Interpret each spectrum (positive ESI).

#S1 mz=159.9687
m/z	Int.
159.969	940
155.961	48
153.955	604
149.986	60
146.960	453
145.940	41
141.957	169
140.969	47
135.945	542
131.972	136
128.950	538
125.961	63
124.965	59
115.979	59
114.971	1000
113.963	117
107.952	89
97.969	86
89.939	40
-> Likely inorganic or metal-containing ion. (p = 0.80). Elutes at 893 s.

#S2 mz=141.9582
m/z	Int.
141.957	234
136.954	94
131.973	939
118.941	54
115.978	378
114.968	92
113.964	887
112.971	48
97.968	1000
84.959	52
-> Likely inorganic or metal-containing ion. (p = 0.80). Elutes at 893 s.

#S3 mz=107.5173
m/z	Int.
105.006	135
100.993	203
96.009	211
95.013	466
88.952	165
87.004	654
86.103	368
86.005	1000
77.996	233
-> Not annotated. Elutes at 893 s.

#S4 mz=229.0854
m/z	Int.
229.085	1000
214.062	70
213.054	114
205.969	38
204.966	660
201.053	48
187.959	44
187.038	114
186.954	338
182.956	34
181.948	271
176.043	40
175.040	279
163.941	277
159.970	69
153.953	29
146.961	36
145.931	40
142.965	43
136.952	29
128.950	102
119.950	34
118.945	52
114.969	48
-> Ion C14H13O3+, likely [M+H]+ of C14H12O3; structure open. Some main peaks are unassigned, so the spectrum may be mixed. Elutes at 893 s.

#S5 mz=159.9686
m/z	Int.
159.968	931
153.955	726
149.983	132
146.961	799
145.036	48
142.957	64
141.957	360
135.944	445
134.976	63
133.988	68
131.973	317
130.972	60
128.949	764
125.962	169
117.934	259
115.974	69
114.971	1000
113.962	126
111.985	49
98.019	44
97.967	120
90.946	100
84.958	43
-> Likely inorganic or metal-containing ion. (p = 0.80). Elutes at 894 s.

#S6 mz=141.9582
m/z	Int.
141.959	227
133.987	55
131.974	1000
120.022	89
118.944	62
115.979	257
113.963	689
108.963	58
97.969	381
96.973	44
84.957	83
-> Likely inorganic or metal-containing ion. (p = 0.80). Elutes at 894 s.

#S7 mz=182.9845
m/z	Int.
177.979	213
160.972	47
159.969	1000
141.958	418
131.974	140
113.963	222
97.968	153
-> Likely inorganic or metal-containing ion. (p = 0.80). Elutes at 895 s.

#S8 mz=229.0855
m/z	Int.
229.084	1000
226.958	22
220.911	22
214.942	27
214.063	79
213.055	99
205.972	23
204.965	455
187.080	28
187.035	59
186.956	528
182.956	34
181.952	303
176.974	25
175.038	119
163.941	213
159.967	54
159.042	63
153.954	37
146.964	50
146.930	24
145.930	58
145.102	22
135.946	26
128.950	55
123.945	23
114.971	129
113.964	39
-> Ion C14H13O3+, likely [M+H]+ of C14H12O3; structure open. Some main peaks are unassigned, so the spectrum may be mixed. Elutes at 895 s.

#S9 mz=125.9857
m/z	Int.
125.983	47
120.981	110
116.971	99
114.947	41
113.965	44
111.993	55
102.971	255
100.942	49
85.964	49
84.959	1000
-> Likely inorganic or metal-containing ion. (p = 0.80). Elutes at 896 s.

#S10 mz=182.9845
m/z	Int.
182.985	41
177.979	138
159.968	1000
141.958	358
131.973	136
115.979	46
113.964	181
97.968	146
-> Likely inorganic or metal-containing ion. (p = 0.80). Elutes at 896 s.

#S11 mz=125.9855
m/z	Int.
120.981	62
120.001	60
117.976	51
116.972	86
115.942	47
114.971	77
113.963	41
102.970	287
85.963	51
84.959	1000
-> Probably not a sample metabolite as such: calcium adduct ion, CaC3H4NO2+. (p = 0.65). Elutes at 897 s.

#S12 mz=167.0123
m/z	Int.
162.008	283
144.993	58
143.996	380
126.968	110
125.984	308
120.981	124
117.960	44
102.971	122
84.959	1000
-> Likely inorganic or metal-containing ion. (p = 0.80). Elutes at 897 s.

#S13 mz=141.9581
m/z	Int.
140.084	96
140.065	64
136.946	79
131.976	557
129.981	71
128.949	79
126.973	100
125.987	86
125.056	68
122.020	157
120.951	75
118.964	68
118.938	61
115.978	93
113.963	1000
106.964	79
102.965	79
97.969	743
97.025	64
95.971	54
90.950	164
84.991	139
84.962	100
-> Likely inorganic or metal-containing ion. (p = 0.80). Elutes at 897 s.

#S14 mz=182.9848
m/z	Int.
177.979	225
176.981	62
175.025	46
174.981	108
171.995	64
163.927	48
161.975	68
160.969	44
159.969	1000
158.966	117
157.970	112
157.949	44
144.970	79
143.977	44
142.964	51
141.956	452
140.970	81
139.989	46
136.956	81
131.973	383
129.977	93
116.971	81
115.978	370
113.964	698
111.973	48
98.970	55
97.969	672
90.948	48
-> Likely inorganic or metal-containing ion. (p = 0.80). Elutes at 897 s.

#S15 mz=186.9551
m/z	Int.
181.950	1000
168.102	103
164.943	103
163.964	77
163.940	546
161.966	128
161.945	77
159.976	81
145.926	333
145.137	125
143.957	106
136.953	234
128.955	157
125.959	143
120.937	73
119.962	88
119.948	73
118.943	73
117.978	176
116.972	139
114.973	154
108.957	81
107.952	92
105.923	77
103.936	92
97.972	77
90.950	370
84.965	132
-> Likely inorganic or metal-containing ion. A better scan would help confirm this. (p = 0.78). Elutes at 898 s.

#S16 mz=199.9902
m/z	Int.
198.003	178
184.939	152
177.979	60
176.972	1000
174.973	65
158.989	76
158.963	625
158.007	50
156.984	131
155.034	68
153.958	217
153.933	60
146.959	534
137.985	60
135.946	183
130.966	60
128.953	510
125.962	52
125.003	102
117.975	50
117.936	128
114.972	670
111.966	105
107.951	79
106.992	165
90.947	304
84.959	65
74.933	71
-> Likely inorganic or metal-containing ion. (p = 0.80). Elutes at 901 s.

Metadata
Organism: Citrus sinensis
Instrument: maXis 4G
Preparation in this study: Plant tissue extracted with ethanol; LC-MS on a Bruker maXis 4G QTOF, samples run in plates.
Sample: genotype: rootstock: Swingle; material: Leaf; strain: Valencia; hlb disease rating: 3
Dataset: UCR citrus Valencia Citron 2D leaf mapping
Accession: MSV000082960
